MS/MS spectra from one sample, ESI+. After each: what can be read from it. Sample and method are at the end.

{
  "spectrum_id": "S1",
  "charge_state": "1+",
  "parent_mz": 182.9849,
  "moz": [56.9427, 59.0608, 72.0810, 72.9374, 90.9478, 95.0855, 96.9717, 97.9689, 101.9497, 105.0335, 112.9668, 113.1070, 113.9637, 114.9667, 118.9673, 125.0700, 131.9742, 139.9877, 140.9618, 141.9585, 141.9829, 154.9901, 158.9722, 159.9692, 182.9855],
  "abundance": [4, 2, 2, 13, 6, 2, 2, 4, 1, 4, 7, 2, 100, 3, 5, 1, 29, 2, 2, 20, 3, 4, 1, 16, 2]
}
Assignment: Likely inorganic or metal-containing ion. (p = 0.80). Eluted at 4.9 min.

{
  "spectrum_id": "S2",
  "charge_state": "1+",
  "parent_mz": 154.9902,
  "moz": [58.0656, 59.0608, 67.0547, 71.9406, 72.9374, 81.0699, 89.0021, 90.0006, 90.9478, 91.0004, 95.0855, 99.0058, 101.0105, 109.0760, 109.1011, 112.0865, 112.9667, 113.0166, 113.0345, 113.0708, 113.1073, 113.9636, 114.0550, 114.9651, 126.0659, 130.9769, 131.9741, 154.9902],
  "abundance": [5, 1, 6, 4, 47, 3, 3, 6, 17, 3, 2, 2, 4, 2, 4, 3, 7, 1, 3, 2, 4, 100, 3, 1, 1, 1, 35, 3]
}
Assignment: Likely inorganic or metal-containing ion. (p = 0.80). Eluted at 4.9 min.

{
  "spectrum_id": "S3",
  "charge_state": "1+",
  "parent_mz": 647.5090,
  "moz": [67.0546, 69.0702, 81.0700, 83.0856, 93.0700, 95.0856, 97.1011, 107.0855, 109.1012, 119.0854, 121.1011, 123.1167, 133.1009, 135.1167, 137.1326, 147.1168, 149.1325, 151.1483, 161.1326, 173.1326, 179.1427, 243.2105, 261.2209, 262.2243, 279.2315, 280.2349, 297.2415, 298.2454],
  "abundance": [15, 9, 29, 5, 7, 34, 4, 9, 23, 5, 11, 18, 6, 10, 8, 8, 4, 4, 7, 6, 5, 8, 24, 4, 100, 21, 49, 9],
  "annotation": ["C5H7+", "C5H9+", "C6H9+", "C6H11+", "C7H9+", "C7H11+", "C7H13+", "C8H11+", "C8H13+", "C9H11+", "C9H13+", "C9H15+", "C10H13+", "C10H15+", "C10H17+", "C11H15+", "C11H17+", "C11H19+", "C12H17+", "C13H17+", "C12H19O+", "C18H27+", "C18H29O+", "", "C18H31O2+", "", "C18H33O3+", ""]
}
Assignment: Tentative composition C36H71O9+. This ion alone may not settle the call. (p = 0.66). Eluted at 4.9 min.

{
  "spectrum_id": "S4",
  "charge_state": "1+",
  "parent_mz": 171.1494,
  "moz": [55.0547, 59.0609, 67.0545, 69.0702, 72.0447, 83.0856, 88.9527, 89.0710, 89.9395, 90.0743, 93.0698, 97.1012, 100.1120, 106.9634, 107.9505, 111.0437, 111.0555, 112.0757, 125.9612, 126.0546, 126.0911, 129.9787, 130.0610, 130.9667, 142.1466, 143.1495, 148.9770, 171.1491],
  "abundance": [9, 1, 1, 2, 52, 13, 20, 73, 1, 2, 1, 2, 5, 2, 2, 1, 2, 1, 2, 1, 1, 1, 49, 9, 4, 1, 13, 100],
  "annotation": ["C4H7+", "", "", "", "C3H6NO+ (loss of C6H13N)", "C6H11+ (loss of C3H8N2O)", "", "C3H9N2O+ (loss of C6H10)", "", "", "", "", "C6H14N+ (loss of C3H5NO)", "", "", "", "", "", "", "", "", "", "", "", "", "", "", "precursor"]
}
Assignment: [M+H]+ of C9H18N2O, probably 3-Cyclohexyl-1,1-dimethylurea, CN(C)C(=O)NC1CCCCC1. (p = 0.74). Eluted at 4.9 min.
Chance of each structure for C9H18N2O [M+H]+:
- 3-Cyclohexyl-1,1-dimethylurea, CN(C)C(=O)NC1CCCCC1 0.74
- not listed 0.26

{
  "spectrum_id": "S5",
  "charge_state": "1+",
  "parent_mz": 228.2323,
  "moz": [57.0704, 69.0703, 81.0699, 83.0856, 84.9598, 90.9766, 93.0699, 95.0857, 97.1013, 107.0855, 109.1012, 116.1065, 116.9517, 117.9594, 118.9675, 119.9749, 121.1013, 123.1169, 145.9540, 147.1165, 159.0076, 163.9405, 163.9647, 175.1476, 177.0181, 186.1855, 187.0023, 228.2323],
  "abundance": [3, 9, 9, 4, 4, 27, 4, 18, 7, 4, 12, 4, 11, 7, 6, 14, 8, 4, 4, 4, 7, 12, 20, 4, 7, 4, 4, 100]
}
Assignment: Likely formula C14H29NO ([M+H]+, ion C14H30NO+). Eluted at 4.9 min.

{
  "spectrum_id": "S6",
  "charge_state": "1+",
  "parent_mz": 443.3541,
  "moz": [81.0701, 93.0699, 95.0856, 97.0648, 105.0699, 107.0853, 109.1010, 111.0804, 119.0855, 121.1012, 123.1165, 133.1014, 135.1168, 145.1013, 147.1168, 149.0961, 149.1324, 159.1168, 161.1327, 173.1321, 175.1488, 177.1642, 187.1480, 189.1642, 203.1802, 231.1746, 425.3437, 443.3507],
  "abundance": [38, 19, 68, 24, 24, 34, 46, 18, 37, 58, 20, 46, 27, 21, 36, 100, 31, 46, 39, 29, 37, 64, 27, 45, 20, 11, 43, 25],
  "annotation": ["C6H9+", "C7H9+", "C7H11+", "C6H9O+", "C8H9+", "C8H11+", "C8H13+", "C7H11O+", "C9H11+", "C9H13+", "C9H15+", "C10H13+", "C10H15+", "C11H13+", "C11H15+", "C10H13O+", "C11H17+", "C12H15+", "C12H17+", "C13H17+", "C13H19+", "C13H21+", "C14H19+", "C14H21+", "C15H23+", "C16H23O+", "C29H45O2+ (loss of H2O)", "precursor"]
}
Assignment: Likely formula C29H46O3 ([M+H]+, ion C29H47O3+). (p = 0.80). Eluted at 4.9 min.

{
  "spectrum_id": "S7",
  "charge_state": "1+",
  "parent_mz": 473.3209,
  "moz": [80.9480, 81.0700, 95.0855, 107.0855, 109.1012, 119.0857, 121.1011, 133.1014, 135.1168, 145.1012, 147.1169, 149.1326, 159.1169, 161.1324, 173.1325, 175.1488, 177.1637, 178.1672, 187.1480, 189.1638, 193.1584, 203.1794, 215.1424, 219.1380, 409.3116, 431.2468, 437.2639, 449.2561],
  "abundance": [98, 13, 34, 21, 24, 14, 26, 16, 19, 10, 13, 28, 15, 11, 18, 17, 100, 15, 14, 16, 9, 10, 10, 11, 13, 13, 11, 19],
  "annotation": ["", "C6H9+", "C7H11+", "C8H11+", "C8H13+", "C9H11+", "C9H13+", "C10H13+", "C10H15+", "C11H13+", "C11H15+", "C11H17+", "C12H15+", "C12H17+", "C13H17+", "C13H19+", "C13H21+", "", "C14H19+", "C14H21+", "C13H21O+", "C15H23+", "C15H19O+", "C14H19O2+", "", "", "", ""]
}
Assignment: [M+Na]+ of C27H46O5; a weak lead is trihydroxycholestanoic acid, CC(CCCC(C)C1CCC2C3C(O)CC4CC(O)CCC4(C)C3CC(O)C12C)C(=O)O or something close to it. This ion alone may not settle the call. (p = 0.61). Eluted at 4.9 min.

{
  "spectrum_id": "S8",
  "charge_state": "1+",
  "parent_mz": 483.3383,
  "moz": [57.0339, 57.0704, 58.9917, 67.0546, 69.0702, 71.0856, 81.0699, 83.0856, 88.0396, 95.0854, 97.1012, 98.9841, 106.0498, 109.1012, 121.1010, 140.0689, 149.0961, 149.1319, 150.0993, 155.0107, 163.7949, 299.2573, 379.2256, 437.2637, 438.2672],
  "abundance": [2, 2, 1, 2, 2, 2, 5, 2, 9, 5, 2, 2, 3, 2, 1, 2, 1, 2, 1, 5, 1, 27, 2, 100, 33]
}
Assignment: Fragments with one fitting formula: 95.0854 C7H11+, 88.0396 C3H6NO2+. Eluted at 4.9 min.

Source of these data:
Species: Mus musculus
Acquired on: Q Exactive
Study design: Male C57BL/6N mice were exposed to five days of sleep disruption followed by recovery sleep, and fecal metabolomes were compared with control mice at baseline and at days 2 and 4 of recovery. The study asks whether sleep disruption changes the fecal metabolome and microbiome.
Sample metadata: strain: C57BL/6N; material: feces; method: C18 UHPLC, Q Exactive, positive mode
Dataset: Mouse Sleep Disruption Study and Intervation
